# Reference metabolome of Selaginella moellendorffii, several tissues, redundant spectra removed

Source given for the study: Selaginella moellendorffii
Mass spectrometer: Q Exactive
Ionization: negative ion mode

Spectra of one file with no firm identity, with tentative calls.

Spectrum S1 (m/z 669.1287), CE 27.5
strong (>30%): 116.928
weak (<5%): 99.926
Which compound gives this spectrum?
Reads as inorganic or metal-containing ion. Estimated probability 0.65.

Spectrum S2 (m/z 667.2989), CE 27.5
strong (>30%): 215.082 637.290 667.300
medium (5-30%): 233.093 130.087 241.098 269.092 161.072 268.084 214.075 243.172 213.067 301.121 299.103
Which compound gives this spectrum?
Neutral losses: CH2O to 637.290. Small ions: 130.087 C6H12NO2-.

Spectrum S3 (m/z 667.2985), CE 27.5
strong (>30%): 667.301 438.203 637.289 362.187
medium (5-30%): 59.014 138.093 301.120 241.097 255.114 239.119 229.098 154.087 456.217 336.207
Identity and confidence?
Neutral losses: CH2O to 637.289. Small ions: 154.087 C8H12NO2-, 138.093 C8H12NO-, 59.014 C2H3O2-.

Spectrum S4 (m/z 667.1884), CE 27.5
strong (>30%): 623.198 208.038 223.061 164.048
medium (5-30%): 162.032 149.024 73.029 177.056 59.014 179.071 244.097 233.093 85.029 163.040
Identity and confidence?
C30H35O17-; most likely C30H36O17 as [M-H]-. No structure assigned. Estimated probability 0.84.
Peaks: m/z 59.014 C2H3O2- | m/z 73.029 C3H5O2- | m/z 85.029 C4H5O2- | m/z 149.024 C8H5O3- | m/z 162.032 C9H6O3-• | m/z 163.040 C9H7O3- | m/z 164.048 C9H8O3-• | m/z 177.056 C10H9O3- | m/z 179.071 C10H11O3- | m/z 208.038 C10H8O5-• | m/z 223.061 C11H11O5- | m/z 623.198 C29H35O15- (CO2 lost)

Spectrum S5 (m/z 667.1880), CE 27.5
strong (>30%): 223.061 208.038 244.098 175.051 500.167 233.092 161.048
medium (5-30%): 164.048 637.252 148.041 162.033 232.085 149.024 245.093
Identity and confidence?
C30H35O17-; most likely C30H36O17 as [M-H]-. No structure assigned.

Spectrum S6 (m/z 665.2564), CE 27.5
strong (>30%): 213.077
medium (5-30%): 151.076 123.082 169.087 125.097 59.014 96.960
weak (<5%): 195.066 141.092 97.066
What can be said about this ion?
Small ions: 125.097 C8H13O-, 123.082 C8H11O-, 59.014 C2H3O2-. Tentative formulas, best first: C31H41N2O14-, score 0.36.

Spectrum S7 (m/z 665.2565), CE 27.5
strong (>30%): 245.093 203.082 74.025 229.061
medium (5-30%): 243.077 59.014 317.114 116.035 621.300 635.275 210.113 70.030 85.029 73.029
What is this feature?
Small ions: 116.035 C4H6NO3-, 85.029 C4H5O2-, 74.025 C2H4NO2-, 73.029 C3H5O2-, 70.030 C3H4NO-, 59.014 C2H3O2-. Often a marker: 74.025 (glycinate); isomers are possible.

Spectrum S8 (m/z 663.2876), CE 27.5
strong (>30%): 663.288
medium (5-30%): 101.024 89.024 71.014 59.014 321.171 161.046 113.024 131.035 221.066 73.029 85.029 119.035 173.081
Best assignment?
C30H47O16-; most likely C30H48O16 as [M-H]-. No structure assigned. Estimated probability 0.84.
Peaks: m/z 59.014 C2H3O2- | m/z 71.014 C3H3O2- | m/z 73.029 C3H5O2- | m/z 85.029 C4H5O2- | m/z 89.024 C3H5O3- | m/z 101.024 C4H5O3- | m/z 113.024 C5H5O3- | m/z 119.035 C4H7O4- | m/z 131.035 C5H7O4- | m/z 161.046 C6H9O5- | m/z 321.171 C18H25O5- | m/z 663.288 precursor

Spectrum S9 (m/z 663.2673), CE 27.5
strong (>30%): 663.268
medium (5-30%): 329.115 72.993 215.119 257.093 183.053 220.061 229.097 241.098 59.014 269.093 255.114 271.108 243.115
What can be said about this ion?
Small ions: 72.993 C2HO3-, 59.014 C2H3O2-.

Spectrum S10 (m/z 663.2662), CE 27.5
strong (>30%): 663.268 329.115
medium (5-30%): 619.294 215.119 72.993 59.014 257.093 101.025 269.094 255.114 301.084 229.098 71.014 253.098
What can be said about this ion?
Small ions: 101.025 C4H5O3-, 72.993 C2HO3-, 71.014 C3H3O2-, 59.014 C2H3O2-.

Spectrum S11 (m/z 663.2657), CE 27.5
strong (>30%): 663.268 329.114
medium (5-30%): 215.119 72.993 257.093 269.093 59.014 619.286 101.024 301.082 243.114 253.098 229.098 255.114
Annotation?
Small ions: 101.024 C4H5O3-, 72.993 C2HO3-, 59.014 C2H3O2-.

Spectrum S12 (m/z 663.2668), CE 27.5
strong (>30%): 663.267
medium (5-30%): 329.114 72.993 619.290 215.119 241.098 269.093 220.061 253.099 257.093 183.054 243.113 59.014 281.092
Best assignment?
Small ions: 72.993 C2HO3-, 59.014 C2H3O2-.

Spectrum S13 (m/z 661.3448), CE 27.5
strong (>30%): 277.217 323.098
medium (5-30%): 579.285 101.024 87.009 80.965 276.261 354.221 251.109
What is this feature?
Tentative composition C32H53O14-. Estimated probability 0.83.
Chance of each structure: CC(=O)OCC1OC(OC(C)CCCC=CCC=CCCCCCCCC(=O)O)C(OC2OC(CO)C(O)C(O)C2O)C(O)C1O as [M-H]-: 0.11 | CCC=CCC=CCC=CCCCCCCCC(=O)OCC1OC(CO)(OC2OC(CO)C(O)C(O)C2O)C(O)C1O as [M+CH3COO]-: 0.04 | other: 0.85
Peaks: m/z 87.009 C3H3O3- | m/z 101.024 C4H5O3- | m/z 251.109 C17H15O2- | m/z 277.217 C18H29O2- | m/z 323.098 C12H19O10- | m/z 354.221 C23H30O3-•

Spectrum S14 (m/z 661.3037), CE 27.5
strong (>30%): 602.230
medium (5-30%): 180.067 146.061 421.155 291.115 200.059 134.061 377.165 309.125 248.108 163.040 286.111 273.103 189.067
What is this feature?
Tentative composition C39H41N4O6-. Estimated probability 0.79.
Peaks: m/z 134.061 C8H8NO- | m/z 146.061 C9H8NO- | m/z 163.040 C9H7O3- | m/z 180.067 C9H10NO3- | m/z 189.067 C10H9N2O2- | m/z 200.059 C11H8N2O2-• | m/z 273.103 C18H13N2O- | m/z 291.115 C18H15N2O2- | m/z 309.125 C18H17N2O3- | m/z 377.165 C26H21N2O- | m/z 421.155 C24H23NO6-• | m/z 602.230 C36H32N3O6- (C3H9N lost)

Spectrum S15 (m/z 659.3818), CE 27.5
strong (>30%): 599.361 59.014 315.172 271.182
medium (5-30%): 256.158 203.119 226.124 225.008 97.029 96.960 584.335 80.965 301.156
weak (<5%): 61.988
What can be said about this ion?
Neutral losses: C2H4O2 to 599.361. Small ions: 97.029 C5H5O2-, 59.014 C2H3O2-. Tentative formulas, best first: C38H51N4O6-, score 0.13.
